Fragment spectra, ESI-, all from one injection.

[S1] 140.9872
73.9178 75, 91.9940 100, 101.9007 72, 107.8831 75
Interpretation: Reads as inorganic or metal-containing ion. RT 782 s. Energy setting: 53.

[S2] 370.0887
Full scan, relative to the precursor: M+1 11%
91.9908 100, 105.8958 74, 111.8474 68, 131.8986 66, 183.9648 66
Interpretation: Best ion formula, uncertain: C10H22NNaO10P-. Another ion of the same compound would help confirm this. Much of the strong signal is not assigned to this ion. RT 811 s. Energy setting: 53.

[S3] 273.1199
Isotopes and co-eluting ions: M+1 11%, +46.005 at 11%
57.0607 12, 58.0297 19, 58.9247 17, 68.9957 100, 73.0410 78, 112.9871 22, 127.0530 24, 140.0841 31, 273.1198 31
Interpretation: Best ion formula, uncertain: C10H17N4O5-. RT 820 s. Energy setting: 53.

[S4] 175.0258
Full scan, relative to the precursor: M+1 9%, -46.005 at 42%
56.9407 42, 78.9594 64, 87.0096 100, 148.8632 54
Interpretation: Reads as inorganic or metal-containing ion. RT 830 s. Energy setting: 53.

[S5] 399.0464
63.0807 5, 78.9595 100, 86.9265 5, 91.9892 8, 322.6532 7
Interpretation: Best ion formula, uncertain: C9H21O13P2-. The spectrum may be mixed. RT 846 s. Energy setting: 53.
Fragment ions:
  78.9595: O3P-
Candidates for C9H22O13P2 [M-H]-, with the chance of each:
  bis(glycerophospho)glycerol, O=P(O)(OCC(O)CO)OCC(O)COP(=O)(O)OCC(O)CO: 35%
  none of these: 65%

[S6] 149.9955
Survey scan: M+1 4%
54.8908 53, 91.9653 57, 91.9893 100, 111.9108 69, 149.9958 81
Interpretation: Reads as inorganic or metal-containing ion. RT 871 s. Energy setting: 53.

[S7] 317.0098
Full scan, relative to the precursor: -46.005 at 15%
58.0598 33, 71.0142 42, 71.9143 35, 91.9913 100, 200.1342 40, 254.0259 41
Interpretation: Best ion formula, uncertain: C12H11Cl2N2O4-. This scan alone may not settle the call. Much of the strong signal is not assigned to this ion. RT 884 s. Energy setting: 53.

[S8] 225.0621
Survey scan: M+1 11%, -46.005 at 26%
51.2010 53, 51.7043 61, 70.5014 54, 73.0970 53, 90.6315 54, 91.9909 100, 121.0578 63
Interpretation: Best ion formula, uncertain: C7H13O8-. Another ion of the same compound would help confirm this. Much of the strong signal is not assigned to this ion. RT 887 s. Energy setting: 53.

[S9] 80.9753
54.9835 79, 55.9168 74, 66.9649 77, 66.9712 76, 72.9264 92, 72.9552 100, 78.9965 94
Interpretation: Reads as inorganic or metal-containing ion. RT 893 s. Energy setting: 53.

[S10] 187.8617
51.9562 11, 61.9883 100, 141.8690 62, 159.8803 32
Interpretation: Reads as inorganic or metal-containing ion. RT 910 s. Energy setting: 53.

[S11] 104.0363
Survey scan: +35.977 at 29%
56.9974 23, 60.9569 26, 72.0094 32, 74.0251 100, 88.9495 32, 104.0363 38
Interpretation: Mass differences fit CH2O to 74.0251, CH4O to 72.0094. By mass alone: 74.0251 C2H4NO2-, 72.0094 C2H2NO2-. RT 939 s. Energy setting: 53.

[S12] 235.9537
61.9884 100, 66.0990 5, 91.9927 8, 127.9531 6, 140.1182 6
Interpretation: Candidate ion formulas, none certain: C5H3ClN3O4S- (score 0.12, explains 64%). RT 948 s. Energy setting: 53.

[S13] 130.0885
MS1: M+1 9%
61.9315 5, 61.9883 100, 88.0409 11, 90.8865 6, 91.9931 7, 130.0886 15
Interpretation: Mass differences fit C3H6 to 88.0409. By mass alone: 88.0409 C3H6NO2-. RT 954 s. Energy setting: 53.

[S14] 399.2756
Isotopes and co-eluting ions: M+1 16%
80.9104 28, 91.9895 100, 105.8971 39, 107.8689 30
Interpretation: Best ion formula, uncertain: C22H39O6-. This scan alone may not settle the call. RT 1025 s. Energy setting: 53.

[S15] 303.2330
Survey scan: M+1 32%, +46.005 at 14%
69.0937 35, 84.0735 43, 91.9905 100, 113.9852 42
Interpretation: Best ion formula, uncertain: C20H31O2-. Much of the strong signal is not assigned to this ion. RT 1041 s. Energy setting: 53.

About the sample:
Species: Mus musculus
Acquired on: Thermo Q Exactive Orbitrap
Study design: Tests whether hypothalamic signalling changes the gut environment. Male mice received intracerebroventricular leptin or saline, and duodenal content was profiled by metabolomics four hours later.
Sample metadata: material: duodenum intestinal content; time: 4 h after injection; treatment: vehicle (saline); sample source: Intestinal content; treatment group: Vehicle
Dataset: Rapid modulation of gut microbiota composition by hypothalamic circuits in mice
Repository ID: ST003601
